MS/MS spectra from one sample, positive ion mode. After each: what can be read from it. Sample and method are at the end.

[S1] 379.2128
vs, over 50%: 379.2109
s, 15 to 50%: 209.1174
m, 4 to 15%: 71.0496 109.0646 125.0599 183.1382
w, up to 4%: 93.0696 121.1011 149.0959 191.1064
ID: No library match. Formula: undetermined. Fragments with one fitting formula: 149.0959 C10H13O+, 125.0599 C7H9O2+, 121.1011 C9H13+, 109.0646 C7H9O+, 93.0696 C7H9+, 71.0496 C4H7O+. Elutes at 3.6 min.

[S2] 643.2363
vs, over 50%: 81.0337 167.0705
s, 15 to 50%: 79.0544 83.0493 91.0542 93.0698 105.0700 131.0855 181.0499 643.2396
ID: C33H39O13+; most likely C33H38O13 as [M+H]+. No structure assigned. Likely class: Furanoid lignans. Estimated probability 0.81. Elutes at 3.6 min.
Annotated peaks: 79.0544 C6H7+ | 81.0337 C5H5O+ | 83.0493 C5H7O+ | 91.0542 C7H7+ | 93.0698 C7H9+ | 105.0700 C8H9+ | 131.0855 C10H11+ | 167.0705 C9H11O3+ | 181.0499 C9H9O4+ | 643.2396 C33H39O13+ (precursor)

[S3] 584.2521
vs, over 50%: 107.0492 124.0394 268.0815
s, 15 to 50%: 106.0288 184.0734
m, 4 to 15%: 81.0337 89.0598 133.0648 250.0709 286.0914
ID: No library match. Formula candidates: C28H42NO10S+ (score 0.12, explains 100%). Fragments with one fitting formula: 124.0394 C6H6NO2+, 107.0492 C7H7O+, 89.0598 C4H9O2+, 81.0337 C5H5O+. Elutes at 3.6 min.

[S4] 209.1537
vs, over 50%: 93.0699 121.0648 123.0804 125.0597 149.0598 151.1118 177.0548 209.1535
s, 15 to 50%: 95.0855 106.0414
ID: C13H21O2+; most likely C13H20O2 as [M+H]+. No structure assigned. Estimated probability 0.91. Elutes at 3.6 min.
Annotated peaks: 93.0699 C7H9+ (loss of C6H12O2) | 95.0855 C7H11+ (loss of C6H10O2) | 106.0414 C7H6O+• | 121.0648 C8H9O+ (loss of C5H12O) | 123.0804 C8H11O+ (loss of C5H10O) | 125.0597 C7H9O2+ (loss of C6H12) | 151.1118 C10H15O+ (loss of C3H6O) | 209.1535 C13H21O2+ (precursor)

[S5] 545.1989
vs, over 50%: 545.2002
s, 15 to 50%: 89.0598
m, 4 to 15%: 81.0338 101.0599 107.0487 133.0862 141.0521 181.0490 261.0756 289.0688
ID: C26H34NaO11+; most likely C26H34O11 as [M+Na]+. No structure assigned. Estimated probability 0.84. Elutes at 3.7 min.
Annotated peaks: 81.0338 C5H5O+ | 89.0598 C4H9O2+ | 101.0599 C5H9O2+ | 107.0487 C7H7O+ | 133.0862 C6H13O3+ | 141.0521 C5H10NaO3+ | 181.0490 C9H9O4+ | 261.0756 C14H13O5+ | 289.0688 C13H14NaO6+ | 545.2002 C26H34NaO11+ (precursor)

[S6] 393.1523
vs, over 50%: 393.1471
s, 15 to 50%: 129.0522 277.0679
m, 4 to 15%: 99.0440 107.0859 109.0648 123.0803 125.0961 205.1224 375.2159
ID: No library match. Formula candidates: C18H26NaO8+ (score 0.13, explains 95%). Fragments with one fitting formula: 125.0961 C8H13O+, 123.0803 C8H11O+, 109.0648 C7H9O+, 107.0859 C8H11+, 99.0440 C5H7O2+. Elutes at 3.7 min.

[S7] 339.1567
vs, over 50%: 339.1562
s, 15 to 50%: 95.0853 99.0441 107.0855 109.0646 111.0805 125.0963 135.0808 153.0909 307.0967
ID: Tentative composition C19H24NaO4+. This scan alone may not settle the call. Estimated probability 0.85. Elutes at 3.7 min.
Annotated peaks: 95.0853 C7H11+ | 99.0441 C5H7O2+ | 107.0855 C8H11+ | 109.0646 C7H9O+ | 111.0805 C7H11O+ | 125.0963 C8H13O+ | 135.0808 C9H11O+ | 153.0909 C9H13O2+ (loss of C10H11NaO2) | 339.1562 C19H24NaO4+ (precursor)

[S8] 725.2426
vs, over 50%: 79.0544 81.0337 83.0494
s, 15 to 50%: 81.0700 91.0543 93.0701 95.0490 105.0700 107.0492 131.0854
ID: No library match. Formula candidates: C37H41O15+ (score 0.63, explains 100%). The first would be C37H40O15 as [M+H]+. If C37H41O15+: fragments: 131.0854 C10H11+, 107.0492 C7H7O+, 105.0700 C8H9+, 95.0490 C6H7O+, 93.0701 C7H9+, 91.0543 C7H7+, 83.0494 C5H7O+, 81.0700 C6H9+, 81.0337 C5H5O+, 79.0544 C6H7+. Elutes at 3.7 min.

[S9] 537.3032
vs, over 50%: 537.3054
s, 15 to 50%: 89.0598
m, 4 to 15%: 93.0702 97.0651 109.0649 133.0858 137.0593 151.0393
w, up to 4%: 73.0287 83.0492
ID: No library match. Formula candidates: C29H45O9+ (score 0.20, explains 88%). Fragments with one fitting formula: 133.0858 C6H13O3+, 109.0649 C7H9O+, 97.0651 C6H9O+, 93.0702 C7H9+, 89.0598 C4H9O2+, 83.0492 C5H7O+, 73.0287 C3H5O2+. Often a marker: 133.0858 (polyethylene glycol unit), 89.0598 (polyethylene glycol unit); isomers are possible. Elutes at 3.7 min.

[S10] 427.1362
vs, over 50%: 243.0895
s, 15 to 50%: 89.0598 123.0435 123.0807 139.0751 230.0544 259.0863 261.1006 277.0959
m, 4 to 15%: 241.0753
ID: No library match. Formula: undetermined. Fragments with one fitting formula: 123.0807 C8H11O+, 89.0598 C4H9O2+. Often a marker: 89.0598 (polyethylene glycol unit); isomers are possible. Elutes at 3.7 min.

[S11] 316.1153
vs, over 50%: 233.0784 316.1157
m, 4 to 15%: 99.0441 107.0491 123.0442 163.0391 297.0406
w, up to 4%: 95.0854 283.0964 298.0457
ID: Tentative composition C15H19NNaO5+. Another ion of the same compound would help confirm this. Estimated probability 0.88. Elutes at 3.7 min.
Annotated peaks: 95.0854 C7H11+ | 99.0441 C5H7O2+ | 107.0491 C7H7O+ | 123.0442 C7H7O2+ (loss of C8H12NNaO3) | 163.0391 C9H7O3+ (loss of C6H12NNaO2) | 233.0784 C11H14NaO4+ (loss of C4H5NO) | 316.1157 C15H19NNaO5+ (precursor)

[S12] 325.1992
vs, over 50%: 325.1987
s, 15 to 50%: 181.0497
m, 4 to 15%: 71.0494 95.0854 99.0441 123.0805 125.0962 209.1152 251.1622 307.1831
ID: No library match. Formula: undetermined. Fragments with one fitting formula: 125.0962 C8H13O+, 123.0805 C8H11O+, 99.0441 C5H7O2+, 95.0854 C7H11+, 71.0494 C4H7O+. Elutes at 3.7 min.

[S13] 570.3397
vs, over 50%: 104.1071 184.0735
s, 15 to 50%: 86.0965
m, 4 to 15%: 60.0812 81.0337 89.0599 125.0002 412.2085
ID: Tentatively the lipid LPC 18:1;O3 (C26H52NO10P, [M+H]+). Estimated probability 0.94. Elutes at 3.7 min.
Annotated peaks: 60.0812 C3H10N+ | 81.0337 C5H5O+ | 86.0965 C5H12N+ | 89.0599 C4H9O2+ | 104.1071 C5H14NO+ | 125.0002 C2H6O4P+ | 184.0735 C5H15NO4P+ | 412.2085 C17H35NO8P+ (loss of C9H18O2)

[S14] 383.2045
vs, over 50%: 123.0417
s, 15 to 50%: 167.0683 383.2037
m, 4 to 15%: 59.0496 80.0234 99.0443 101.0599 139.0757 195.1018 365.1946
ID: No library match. Formula candidates: C18H32NaO7+ (score 0.21, explains 96%). Fragments with one fitting formula: 139.0757 C8H11O2+, 101.0599 C5H9O2+, 59.0496 C3H7O+. Elutes at 3.8 min.

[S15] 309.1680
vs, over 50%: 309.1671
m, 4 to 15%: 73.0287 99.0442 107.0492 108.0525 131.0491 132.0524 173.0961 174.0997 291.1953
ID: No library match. Formula: undetermined. Fragments with one fitting formula: 107.0492 C7H7O+, 99.0442 C5H7O2+, 73.0287 C3H5O2+. Elutes at 3.8 min.

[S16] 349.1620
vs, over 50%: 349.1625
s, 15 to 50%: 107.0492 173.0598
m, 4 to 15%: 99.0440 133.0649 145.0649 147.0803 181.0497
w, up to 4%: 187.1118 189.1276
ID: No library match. Formula candidates: C17H26NaO6+ (score 0.17, explains 94%). Fragments with one fitting formula: 107.0492 C7H7O+, 99.0440 C5H7O2+. Elutes at 3.8 min.

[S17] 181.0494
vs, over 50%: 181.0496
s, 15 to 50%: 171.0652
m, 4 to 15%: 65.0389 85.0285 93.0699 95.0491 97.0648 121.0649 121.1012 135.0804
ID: Tentatively Syringic acid, COc1cc(C(=O)O)cc(OC)c1O (C9H10O5, [M+H-H2O]+). Estimated probability 0.56. Elutes at 3.8 min.
Candidates for C9H10O5 [M+H-H2O]+, with the chance of each: Syringic acid, COc1cc(C(=O)O)cc(OC)c1O, p=0.56 | 3-Hydroxy-4,5-dimethoxybenzoic acid, COc1cc(C(=O)O)cc(O)c1OC, p=0.05 | not listed, p=0.39
Annotated peaks: 65.0389 C5H5+ (loss of C4H4O4) | 85.0285 C4H5O2+ (loss of C5H4O2) | 93.0699 C7H9+ (loss of C2O4) | 95.0491 C6H7O+ (loss of C3H2O3) | 97.0648 C6H9O+ (loss of C3O3) | 181.0496 C9H9O4+ (precursor)

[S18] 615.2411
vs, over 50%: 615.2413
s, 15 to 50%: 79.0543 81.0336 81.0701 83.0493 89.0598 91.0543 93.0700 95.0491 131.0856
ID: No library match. Formula candidates: C25H44O15P+ (score 0.33, explains 100%); C32H39O12+ (score 0.25, explains 100%); C30H40NaO12+ (score 0.08, explains 100%). Fragments with one fitting formula: 131.0856 C10H11+, 95.0491 C6H7O+, 93.0700 C7H9+, 91.0543 C7H7+, 89.0598 C4H9O2+, 83.0493 C5H7O+, 81.0701 C6H9+, 81.0336 C5H5O+, 79.0543 C6H7+. Often a marker: 91.0543 (benzyl or tropylium), 89.0598 (polyethylene glycol unit); isomers are possible. Elutes at 3.8 min.

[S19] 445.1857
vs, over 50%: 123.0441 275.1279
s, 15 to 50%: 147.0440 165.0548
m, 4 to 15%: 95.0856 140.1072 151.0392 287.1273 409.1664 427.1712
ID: C24H29O8+; most likely C24H28O8 as [M+H]+. No structure assigned. Estimated probability 0.87. Elutes at 3.9 min.
Annotated peaks: 95.0856 C7H11+ | 123.0441 C7H7O2+ | 147.0440 C9H7O2+ | 151.0392 C8H7O3+ | 165.0548 C9H9O3+ | 275.1279 C16H19O4+ (loss of C8H10O4) | 287.1273 C17H19O4+ (loss of C7H10O4) | 409.1664 C24H25O6+ (loss of 2 H2O)

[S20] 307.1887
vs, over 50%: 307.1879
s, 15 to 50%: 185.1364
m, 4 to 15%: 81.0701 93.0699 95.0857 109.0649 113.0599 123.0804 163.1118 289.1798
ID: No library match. Formula: undetermined. Neutral losses: H2O to 289.1798. Fragments with one fitting formula: 163.1118 C11H15O+, 123.0804 C8H11O+, 113.0599 C6H9O2+, 109.0649 C7H9O+, 95.0857 C7H11+, 93.0699 C7H9+, 81.0701 C6H9+. Elutes at 3.9 min.

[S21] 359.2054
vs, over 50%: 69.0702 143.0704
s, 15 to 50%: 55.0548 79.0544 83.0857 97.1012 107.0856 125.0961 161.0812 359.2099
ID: Tentative composition C18H31O7+. This scan alone may not settle the call. Estimated probability 0.75. Elutes at 3.9 min.
Annotated peaks: 55.0548 C4H7+ | 69.0702 C5H9+ | 79.0544 C6H7+ | 83.0857 C6H11+ | 97.1012 C7H13+ | 107.0856 C8H11+ | 125.0961 C8H13O+ | 143.0704 C7H11O3+ | 161.0812 C7H13O4+ (loss of C11H18O3) | 359.2099 C18H31O7+ (precursor)

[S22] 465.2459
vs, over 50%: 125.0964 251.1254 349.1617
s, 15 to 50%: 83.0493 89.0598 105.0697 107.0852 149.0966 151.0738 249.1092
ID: Tentative composition C23H38NaO8+. Estimated probability 0.60. Elutes at 3.9 min.
Annotated peaks: 83.0493 C5H7O+ | 89.0598 C4H9O2+ | 105.0697 C8H9+ | 107.0852 C8H11+ | 125.0964 C8H13O+ | 149.0966 C10H13O+ | 151.0738 C7H12NaO2+ | 249.1092 C12H18NaO4+ | 251.1254 C12H20NaO4+ | 349.1617 C17H26NaO6+ (loss of C6H12O2)

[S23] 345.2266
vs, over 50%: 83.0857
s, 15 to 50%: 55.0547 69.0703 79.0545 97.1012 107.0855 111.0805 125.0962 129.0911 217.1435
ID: Tentative composition C18H33O6+. Elutes at 3.9 min.
Annotated peaks: 55.0547 C4H7+ | 69.0703 C5H9+ | 79.0545 C6H7+ | 83.0857 C6H11+ | 97.1012 C7H13+ | 107.0855 C8H11+ | 111.0805 C7H11O+ | 125.0962 C8H13O+ | 129.0911 C7H13O2+ | 217.1435 C11H21O4+ (loss of C7H12O2)

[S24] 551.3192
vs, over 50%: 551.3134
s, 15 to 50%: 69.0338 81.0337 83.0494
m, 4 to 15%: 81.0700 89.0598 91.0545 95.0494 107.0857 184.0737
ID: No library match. Formula candidates: C30H47O9+ (score 0.29, explains 100%). Fragments with one fitting formula: 107.0857 C8H11+, 95.0494 C6H7O+, 91.0545 C7H7+, 89.0598 C4H9O2+, 83.0494 C5H7O+, 81.0700 C6H9+, 81.0337 C5H5O+, 69.0338 C4H5O+. Often a marker: 91.0545 (benzyl or tropylium), 89.0598 (polyethylene glycol unit); isomers are possible. Elutes at 3.9 min.

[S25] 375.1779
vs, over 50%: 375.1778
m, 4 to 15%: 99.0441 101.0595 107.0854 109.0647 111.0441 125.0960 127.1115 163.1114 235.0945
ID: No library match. Formula candidates: C19H28NaO6+ (score 0.11, explains 96%). Fragments with one fitting formula: 127.1115 C8H15O+, 125.0960 C8H13O+, 111.0441 C6H7O2+, 109.0647 C7H9O+, 107.0854 C8H11+, 101.0595 C5H9O2+, 99.0441 C5H7O2+. Elutes at 3.9 min.

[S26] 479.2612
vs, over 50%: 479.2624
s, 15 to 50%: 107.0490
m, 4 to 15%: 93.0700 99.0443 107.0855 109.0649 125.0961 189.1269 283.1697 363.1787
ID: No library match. Formula: undetermined. Fragments with one fitting formula: 125.0961 C8H13O+, 109.0649 C7H9O+, 107.0855 C8H11+, 107.0490 C7H7O+, 99.0443 C5H7O2+, 93.0700 C7H9+. Elutes at 3.9 min.

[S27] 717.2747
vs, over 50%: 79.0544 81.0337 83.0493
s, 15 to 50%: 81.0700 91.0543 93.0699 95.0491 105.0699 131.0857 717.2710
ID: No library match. Formula candidates: C36H45O15+ (score 0.71, explains 100%). The first would be C36H44O15 as [M+H]+. If C36H45O15+: main product ions: 131.0857 C10H11+, 105.0699 C8H9+, 95.0491 C6H7O+, 93.0699 C7H9+, 91.0543 C7H7+, 83.0493 C5H7O+, 81.0700 C6H9+, 81.0337 C5H5O+, 79.0544 C6H7+. Elutes at 3.9 min.

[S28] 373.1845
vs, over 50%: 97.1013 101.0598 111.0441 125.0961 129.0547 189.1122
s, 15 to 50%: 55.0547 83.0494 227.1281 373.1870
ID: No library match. Formula candidates: C18H29O8+ (score 0.81, explains 100%). If C18H29O8+: fragment formulas: 227.1281 C12H19O4+, 189.1122 C9H17O4+, 129.0547 C6H9O3+, 125.0961 C8H13O+, 111.0441 C6H7O2+, 101.0598 C5H9O2+, 97.1013 C7H13+, 83.0494 C5H7O+, 55.0547 C4H7+. Neutral losses: C6H10O4 to 227.1281. Elutes at 3.9 min.

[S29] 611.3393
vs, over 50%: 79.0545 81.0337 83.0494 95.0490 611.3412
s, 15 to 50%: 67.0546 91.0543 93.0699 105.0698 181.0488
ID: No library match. Formula candidates: C32H51O11+ (score 0.09, explains 94%). Fragments with one fitting formula: 105.0698 C8H9+, 95.0490 C6H7O+, 93.0699 C7H9+, 91.0543 C7H7+, 83.0494 C5H7O+, 81.0337 C5H5O+, 79.0545 C6H7+, 67.0546 C5H7+. Often a marker: 91.0543 (benzyl or tropylium); isomers are possible. Elutes at 3.9 min.

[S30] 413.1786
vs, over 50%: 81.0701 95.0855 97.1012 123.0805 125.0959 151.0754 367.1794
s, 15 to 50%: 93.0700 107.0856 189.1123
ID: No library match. Formula candidates: C20H29O9+ (score 0.18, explains 89%). Fragments with one fitting formula: 125.0959 C8H13O+, 123.0805 C8H11O+, 107.0856 C8H11+, 97.1012 C7H13+, 95.0855 C7H11+, 93.0700 C7H9+, 81.0701 C6H9+. Elutes at 3.9 min.

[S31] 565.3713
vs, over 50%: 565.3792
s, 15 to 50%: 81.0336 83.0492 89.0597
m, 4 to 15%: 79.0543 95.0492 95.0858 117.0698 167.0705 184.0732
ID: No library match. Formula candidates: C32H53O8+ (score 0.42, explains 100%). Fragments with one fitting formula: 117.0698 C9H9+, 95.0858 C7H11+, 95.0492 C6H7O+, 89.0597 C4H9O2+, 83.0492 C5H7O+, 81.0336 C5H5O+, 79.0543 C6H7+. Often a marker: 89.0597 (polyethylene glycol unit); isomers are possible. Elutes at 3.9 min.

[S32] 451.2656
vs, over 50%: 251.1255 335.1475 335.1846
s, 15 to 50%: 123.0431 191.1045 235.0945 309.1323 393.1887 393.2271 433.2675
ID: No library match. Formula: undetermined. Elutes at 3.9 min.

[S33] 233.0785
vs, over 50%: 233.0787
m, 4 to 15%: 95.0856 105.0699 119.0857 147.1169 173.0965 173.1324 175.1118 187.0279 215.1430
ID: Tentative composition C11H14NaO4+. Estimated probability 0.59. Elutes at 3.9 min.
Annotated peaks: 95.0856 C7H11+ (loss of C4H3NaO4) | 105.0699 C8H9+ (loss of C3H5NaO4) | 119.0857 C9H11+ (loss of C2H3NaO4) | 233.0787 C11H14NaO4+ (precursor)

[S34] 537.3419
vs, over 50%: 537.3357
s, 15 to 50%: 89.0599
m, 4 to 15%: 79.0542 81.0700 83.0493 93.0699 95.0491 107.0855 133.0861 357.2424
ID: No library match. Formula candidates: C30H49O8+ (score 0.88, explains 92%). If C30H49O8+: main product ions: 357.2424 C23H33O3+, 107.0855 C8H11+, 95.0491 C6H7O+, 93.0699 C7H9+, 83.0493 C5H7O+, 81.0700 C6H9+, 79.0542 C6H7+. Elutes at 4.0 min.

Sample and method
Mass spectrometer: Q Exactive
Run type: blank
Method: C18 RP-UHPLC Q Exactive positive
Title: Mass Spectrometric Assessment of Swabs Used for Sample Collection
Keywords: Swab, metabolomics, GNPS, feces
